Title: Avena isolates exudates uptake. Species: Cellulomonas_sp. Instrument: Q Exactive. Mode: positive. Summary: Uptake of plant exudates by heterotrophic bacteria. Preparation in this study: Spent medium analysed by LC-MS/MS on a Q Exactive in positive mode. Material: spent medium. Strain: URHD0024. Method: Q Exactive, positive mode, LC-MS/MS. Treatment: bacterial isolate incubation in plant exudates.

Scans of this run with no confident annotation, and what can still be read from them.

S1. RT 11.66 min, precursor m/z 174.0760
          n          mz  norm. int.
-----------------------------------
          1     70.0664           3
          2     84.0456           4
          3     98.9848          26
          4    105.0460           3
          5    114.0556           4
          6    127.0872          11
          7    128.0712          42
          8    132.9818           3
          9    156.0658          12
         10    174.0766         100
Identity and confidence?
Fragments with one fitting formula: 128.0712 C6H10NO2+, 114.0556 C5H8NO2+. Formula: undetermined. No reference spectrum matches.

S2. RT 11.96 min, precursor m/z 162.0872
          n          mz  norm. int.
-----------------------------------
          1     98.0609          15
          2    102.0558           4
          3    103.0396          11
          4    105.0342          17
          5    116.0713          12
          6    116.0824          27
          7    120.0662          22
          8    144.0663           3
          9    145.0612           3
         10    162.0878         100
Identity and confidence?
Fragments with one fitting formula: 120.0662 C4H10NO3+, 116.0824 C4H10N3O+, 116.0713 C5H10NO2+, 103.0396 C4H7O3+, 102.0558 C4H8NO2+. Formula: undetermined. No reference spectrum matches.

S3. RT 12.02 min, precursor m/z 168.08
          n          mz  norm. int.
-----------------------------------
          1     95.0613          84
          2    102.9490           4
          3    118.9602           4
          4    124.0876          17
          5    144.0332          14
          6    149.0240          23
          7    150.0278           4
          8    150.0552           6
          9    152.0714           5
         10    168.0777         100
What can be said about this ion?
Formula: undetermined. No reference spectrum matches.

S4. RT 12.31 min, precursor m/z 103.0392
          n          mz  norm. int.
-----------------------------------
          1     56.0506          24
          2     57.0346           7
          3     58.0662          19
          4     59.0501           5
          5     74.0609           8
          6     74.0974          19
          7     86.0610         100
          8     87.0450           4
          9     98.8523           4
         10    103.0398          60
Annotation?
Formula: undetermined. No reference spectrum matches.

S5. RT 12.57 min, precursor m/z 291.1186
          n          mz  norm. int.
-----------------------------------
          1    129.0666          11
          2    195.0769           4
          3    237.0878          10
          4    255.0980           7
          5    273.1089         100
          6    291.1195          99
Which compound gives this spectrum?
Fragments with one fitting formula: 129.0666 C5H9N2O2+. Formula: undetermined. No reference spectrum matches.

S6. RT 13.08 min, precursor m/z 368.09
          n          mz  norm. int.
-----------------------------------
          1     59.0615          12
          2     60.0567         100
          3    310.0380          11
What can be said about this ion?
Formula: undetermined. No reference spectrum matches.

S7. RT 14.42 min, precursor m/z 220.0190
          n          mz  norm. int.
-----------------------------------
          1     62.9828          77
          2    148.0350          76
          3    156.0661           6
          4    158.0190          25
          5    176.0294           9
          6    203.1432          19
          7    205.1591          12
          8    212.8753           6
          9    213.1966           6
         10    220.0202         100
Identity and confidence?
Formula: undetermined. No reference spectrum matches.

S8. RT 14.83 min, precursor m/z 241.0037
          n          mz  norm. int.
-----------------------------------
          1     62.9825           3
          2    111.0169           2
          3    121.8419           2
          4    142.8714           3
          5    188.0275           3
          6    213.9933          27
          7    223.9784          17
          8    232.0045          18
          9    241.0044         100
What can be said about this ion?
Formula: undetermined. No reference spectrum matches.

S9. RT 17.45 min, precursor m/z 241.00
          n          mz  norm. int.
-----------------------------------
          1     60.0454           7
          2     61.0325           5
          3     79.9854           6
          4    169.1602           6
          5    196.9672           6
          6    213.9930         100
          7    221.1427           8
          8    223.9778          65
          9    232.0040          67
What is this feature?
Formula: undetermined. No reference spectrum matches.

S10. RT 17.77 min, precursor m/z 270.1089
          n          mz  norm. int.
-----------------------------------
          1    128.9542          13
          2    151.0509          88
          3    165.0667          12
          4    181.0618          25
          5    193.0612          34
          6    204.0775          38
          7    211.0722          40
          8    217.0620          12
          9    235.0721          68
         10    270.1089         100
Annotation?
Formula: undetermined. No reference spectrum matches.

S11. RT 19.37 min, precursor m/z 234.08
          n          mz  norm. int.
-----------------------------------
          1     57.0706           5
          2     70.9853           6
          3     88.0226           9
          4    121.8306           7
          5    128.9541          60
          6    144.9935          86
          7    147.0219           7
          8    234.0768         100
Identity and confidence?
Fragments with one fitting formula: 57.0706 C4H9+. Formula: undetermined. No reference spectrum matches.

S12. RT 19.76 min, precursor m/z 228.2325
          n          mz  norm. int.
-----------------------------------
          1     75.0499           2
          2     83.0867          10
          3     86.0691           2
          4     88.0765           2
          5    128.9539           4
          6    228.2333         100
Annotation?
Fragments with one fitting formula: 88.0765 C4H10NO+, 83.0867 C6H11+. Formula: undetermined. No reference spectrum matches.

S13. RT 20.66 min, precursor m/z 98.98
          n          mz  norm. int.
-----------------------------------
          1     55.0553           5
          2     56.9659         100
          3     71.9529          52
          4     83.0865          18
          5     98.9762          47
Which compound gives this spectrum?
Likely inorganic or metal-containing ion.

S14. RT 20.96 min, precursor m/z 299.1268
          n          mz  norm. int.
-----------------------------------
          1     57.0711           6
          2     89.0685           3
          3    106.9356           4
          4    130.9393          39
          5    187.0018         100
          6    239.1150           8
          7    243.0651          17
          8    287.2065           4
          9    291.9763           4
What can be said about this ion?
Formula: undetermined. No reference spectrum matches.

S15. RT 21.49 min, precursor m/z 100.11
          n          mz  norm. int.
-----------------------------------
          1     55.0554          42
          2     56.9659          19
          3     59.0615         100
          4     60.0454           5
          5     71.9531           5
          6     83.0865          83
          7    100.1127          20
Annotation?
Formula: undetermined. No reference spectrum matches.

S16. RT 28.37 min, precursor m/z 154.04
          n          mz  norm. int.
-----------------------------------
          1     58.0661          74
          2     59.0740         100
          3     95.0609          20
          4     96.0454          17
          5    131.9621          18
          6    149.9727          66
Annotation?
Fragments with one fitting formula: 96.0454 C5H6NO+. Formula: undetermined. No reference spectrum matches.

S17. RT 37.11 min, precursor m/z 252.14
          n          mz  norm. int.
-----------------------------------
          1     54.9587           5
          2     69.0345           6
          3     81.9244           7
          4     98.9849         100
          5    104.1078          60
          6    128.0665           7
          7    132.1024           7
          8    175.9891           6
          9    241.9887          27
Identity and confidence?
Fragments with one fitting formula: 132.1024 C6H14NO2+, 104.1078 C5H14NO+, 69.0345 C4H5O+. Often a marker: 104.1078 (choline); isomers are possible. Formula: undetermined. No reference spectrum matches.

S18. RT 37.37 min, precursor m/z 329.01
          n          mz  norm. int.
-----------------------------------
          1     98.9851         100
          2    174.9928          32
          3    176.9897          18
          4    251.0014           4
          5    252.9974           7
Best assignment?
Formula: undetermined. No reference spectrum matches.

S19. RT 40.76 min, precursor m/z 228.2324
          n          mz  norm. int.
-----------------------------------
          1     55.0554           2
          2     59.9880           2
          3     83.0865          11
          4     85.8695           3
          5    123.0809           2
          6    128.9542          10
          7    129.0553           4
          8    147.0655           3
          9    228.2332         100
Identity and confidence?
Fragments with one fitting formula: 83.0865 C6H11+. Formula: undetermined. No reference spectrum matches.

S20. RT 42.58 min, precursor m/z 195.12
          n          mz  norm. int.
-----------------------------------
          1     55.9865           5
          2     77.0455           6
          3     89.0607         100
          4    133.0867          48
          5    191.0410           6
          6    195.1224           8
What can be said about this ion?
Formula: undetermined. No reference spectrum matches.

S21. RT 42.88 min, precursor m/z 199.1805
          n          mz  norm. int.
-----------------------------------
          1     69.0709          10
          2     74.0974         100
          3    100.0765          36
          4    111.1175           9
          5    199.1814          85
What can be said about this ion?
Fragments with one fitting formula: 111.1175 C8H15+, 100.0765 C5H10NO+, 74.0974 C4H12N+, 69.0709 C5H9+. Formula: undetermined. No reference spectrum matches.
